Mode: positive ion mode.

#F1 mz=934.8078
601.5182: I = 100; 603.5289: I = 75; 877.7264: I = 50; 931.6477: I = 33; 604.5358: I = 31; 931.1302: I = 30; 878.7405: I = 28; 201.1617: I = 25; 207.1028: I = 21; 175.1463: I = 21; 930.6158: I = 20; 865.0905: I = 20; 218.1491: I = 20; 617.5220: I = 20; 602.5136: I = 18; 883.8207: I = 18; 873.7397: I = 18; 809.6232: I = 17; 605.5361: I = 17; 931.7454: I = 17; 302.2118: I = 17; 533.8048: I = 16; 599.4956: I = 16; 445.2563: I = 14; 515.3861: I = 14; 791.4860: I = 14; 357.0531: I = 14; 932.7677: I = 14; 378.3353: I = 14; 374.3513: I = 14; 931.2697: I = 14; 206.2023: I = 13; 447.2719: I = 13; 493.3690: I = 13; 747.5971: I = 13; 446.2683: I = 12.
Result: Ion formula probably C57H108NO8+. This scan alone may not settle the call. Observed at 651 s.

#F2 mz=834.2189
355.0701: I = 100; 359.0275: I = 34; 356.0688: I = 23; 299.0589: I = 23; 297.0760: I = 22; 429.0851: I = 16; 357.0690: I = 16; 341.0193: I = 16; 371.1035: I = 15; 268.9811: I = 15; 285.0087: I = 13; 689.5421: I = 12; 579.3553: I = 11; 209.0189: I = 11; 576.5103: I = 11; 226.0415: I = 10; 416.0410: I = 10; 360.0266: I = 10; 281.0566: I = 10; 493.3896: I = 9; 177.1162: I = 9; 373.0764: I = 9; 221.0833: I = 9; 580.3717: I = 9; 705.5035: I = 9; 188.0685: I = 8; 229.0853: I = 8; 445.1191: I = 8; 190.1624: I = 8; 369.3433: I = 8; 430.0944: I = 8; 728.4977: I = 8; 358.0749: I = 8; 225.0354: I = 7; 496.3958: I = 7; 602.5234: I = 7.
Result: Likely siloxane background ion. This scan alone may not settle the call. (p = 0.93). Observed at 661 s.

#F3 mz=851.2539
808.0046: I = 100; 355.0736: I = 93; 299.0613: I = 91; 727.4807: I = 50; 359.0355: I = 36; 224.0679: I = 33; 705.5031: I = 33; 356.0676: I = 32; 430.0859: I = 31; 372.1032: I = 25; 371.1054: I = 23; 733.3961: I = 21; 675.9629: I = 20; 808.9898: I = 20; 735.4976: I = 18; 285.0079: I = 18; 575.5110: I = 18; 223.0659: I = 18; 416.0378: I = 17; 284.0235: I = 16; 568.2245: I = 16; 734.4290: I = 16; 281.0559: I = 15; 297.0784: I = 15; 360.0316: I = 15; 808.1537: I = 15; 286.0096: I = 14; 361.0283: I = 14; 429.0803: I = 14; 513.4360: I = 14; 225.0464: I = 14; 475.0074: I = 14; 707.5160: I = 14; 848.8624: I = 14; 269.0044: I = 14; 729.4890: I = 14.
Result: Ion formula probably C44H44NaO16+. This scan alone may not settle the call. (p = 0.76). Observed at 670 s.

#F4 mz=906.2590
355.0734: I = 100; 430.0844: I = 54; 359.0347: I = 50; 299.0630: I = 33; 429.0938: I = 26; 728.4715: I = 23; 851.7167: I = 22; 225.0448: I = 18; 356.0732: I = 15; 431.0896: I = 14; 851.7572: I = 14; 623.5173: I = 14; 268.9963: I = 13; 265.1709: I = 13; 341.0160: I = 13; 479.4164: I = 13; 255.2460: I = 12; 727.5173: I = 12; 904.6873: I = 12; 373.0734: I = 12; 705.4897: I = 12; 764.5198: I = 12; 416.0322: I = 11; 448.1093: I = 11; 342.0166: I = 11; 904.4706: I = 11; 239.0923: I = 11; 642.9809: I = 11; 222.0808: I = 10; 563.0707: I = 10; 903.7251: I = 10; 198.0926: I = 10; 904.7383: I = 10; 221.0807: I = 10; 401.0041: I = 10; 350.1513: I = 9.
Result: Likely siloxane background ion. This scan alone may not settle the call. (p = 0.93). Observed at 672 s.

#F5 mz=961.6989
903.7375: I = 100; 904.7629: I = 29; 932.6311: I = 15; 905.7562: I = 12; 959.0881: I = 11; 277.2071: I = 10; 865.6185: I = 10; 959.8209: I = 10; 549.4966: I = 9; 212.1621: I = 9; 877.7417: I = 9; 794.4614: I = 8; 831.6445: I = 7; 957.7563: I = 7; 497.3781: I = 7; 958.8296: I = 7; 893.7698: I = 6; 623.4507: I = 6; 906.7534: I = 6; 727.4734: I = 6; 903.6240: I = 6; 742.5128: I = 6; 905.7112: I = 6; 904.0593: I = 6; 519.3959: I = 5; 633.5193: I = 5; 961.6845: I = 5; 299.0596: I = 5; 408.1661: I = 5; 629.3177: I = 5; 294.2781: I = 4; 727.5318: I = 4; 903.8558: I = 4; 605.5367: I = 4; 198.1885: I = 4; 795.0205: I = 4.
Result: Fragment formulas: 903.6240 C51H88N2O9P+, 549.4966 C34H65N2O3+. Ion formula probably C55H98N2O9P+. Much of the strong signal is not assigned to this ion. Observed at 700 s.

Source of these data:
MS platform: maXis
Run type: blank
Method: C18 reversed phase, ESI, maXis Q-TOF
Data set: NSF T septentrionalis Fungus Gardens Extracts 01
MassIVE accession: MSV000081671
